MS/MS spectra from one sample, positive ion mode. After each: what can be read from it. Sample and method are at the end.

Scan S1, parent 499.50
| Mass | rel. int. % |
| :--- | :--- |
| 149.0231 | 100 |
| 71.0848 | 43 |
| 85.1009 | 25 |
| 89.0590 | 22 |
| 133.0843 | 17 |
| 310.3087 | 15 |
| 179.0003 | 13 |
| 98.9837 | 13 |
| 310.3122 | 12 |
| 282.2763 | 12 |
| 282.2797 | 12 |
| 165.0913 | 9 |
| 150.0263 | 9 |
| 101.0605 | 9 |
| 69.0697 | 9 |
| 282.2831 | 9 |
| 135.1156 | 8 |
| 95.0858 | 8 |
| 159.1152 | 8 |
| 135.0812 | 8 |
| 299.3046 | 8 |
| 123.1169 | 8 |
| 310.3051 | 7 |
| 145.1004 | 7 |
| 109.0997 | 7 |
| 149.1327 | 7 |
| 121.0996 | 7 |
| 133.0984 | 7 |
Low-mass fragments fit 165.0913 C10H13O2+, 149.1327 C11H17+, 149.0231 C8H5O3+, 123.1169 C9H15+, 95.0858 C7H11+, 85.1009 C6H13+, 69.0697 C5H9+. RT 13.6 min.

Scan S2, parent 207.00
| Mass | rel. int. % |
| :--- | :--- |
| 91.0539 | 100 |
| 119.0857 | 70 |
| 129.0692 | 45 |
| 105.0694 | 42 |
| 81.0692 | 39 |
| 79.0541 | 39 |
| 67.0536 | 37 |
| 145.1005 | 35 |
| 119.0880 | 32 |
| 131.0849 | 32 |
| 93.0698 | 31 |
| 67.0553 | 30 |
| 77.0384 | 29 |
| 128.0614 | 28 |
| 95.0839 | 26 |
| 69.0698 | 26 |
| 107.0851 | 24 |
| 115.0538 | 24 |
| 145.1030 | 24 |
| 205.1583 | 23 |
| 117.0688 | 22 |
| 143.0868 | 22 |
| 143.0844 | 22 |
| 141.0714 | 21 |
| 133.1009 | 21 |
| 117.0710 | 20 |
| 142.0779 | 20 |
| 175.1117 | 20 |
No annotation. RT 13.6 min.

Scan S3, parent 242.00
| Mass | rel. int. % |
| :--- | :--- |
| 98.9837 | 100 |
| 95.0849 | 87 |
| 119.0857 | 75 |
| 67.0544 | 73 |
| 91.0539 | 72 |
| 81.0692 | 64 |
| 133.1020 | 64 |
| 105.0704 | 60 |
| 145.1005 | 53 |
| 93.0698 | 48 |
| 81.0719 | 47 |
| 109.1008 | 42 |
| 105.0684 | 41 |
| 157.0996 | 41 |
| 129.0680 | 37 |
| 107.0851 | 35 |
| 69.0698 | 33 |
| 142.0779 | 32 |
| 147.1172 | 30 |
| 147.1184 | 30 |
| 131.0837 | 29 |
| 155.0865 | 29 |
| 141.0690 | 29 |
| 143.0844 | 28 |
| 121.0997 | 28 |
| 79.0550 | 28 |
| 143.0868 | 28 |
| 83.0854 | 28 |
Unknown. RT 13.6 min.

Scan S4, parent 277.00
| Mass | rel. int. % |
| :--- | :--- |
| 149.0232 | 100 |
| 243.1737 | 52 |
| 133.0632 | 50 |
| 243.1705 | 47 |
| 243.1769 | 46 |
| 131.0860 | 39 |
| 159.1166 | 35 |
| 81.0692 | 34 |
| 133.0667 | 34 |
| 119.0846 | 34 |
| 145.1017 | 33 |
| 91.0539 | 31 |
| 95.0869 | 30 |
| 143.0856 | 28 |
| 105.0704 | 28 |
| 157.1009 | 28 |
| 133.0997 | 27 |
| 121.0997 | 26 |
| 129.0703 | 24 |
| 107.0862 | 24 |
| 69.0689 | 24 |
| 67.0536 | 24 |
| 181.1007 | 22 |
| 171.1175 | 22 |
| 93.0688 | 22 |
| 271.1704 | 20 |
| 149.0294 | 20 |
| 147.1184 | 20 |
Low-mass fragments fit 149.0232 C8H5O3+, 91.0539 C7H7+. RT 13.6 min.

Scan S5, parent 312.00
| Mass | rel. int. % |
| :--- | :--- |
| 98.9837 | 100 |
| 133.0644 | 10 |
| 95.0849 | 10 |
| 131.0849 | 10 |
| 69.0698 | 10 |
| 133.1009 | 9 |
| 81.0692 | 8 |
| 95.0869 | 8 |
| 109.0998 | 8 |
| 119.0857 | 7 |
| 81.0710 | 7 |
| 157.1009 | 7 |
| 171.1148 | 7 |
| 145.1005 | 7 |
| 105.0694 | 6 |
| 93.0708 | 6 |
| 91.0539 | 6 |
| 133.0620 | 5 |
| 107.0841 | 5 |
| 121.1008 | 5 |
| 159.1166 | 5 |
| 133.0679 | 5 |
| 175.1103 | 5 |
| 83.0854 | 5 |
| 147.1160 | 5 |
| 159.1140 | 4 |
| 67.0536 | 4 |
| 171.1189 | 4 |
Low-mass fragments fit 91.0539 C7H7+, 69.0698 C5H9+. RT 13.6 min.

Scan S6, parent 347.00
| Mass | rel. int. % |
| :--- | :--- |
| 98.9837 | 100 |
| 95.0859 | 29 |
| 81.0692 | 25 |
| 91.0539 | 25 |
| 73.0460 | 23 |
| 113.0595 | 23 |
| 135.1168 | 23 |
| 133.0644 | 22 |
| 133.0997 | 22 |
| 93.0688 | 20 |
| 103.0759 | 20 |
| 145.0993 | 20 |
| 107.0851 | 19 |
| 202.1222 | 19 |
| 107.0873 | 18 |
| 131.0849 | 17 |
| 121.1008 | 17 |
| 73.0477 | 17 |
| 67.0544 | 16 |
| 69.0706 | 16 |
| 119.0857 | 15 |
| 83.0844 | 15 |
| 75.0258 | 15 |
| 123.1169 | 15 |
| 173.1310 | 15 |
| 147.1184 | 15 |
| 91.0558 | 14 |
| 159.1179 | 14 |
Low-mass fragments fit 135.1168 C10H15+, 123.1169 C9H15+, 121.1008 C9H13+, 119.0857 C9H11+, 113.0595 C6H9O2+, 107.0851 C8H11+, 95.0859 C7H11+, 91.0539 C7H7+, 67.0544 C5H7+. RT 13.6 min.

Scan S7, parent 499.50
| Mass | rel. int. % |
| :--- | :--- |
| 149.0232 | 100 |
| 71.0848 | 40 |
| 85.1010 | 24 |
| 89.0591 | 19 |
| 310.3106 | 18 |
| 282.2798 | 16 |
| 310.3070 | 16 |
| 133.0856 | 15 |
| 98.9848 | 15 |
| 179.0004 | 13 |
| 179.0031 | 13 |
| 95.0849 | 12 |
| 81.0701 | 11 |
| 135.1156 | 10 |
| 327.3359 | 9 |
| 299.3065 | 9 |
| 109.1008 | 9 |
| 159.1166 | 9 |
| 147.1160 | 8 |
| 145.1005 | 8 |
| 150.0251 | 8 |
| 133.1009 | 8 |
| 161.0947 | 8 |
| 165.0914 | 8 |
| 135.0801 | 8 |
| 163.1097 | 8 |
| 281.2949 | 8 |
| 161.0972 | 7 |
Low-mass fragments fit 165.0914 C10H13O2+, 149.0232 C8H5O3+, 109.1008 C8H13+, 85.1010 C6H13+, 81.0701 C6H9+. RT 13.6 min.

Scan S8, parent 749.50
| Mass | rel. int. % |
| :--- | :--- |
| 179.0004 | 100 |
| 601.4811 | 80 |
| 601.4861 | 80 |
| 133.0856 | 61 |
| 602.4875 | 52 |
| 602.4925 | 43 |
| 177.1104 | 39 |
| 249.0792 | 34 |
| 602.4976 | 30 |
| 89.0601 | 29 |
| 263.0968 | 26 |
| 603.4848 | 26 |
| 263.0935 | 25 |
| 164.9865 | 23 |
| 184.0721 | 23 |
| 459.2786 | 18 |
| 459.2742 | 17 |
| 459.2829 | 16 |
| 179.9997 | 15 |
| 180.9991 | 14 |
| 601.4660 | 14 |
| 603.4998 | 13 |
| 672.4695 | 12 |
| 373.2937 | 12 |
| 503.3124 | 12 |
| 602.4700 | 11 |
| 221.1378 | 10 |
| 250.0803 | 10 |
Low-mass fragments fit 89.0601 C4H9O2+. RT 13.6 min.

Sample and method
Source given for the study: Water
This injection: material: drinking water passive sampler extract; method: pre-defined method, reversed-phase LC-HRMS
Tags: Network
Repository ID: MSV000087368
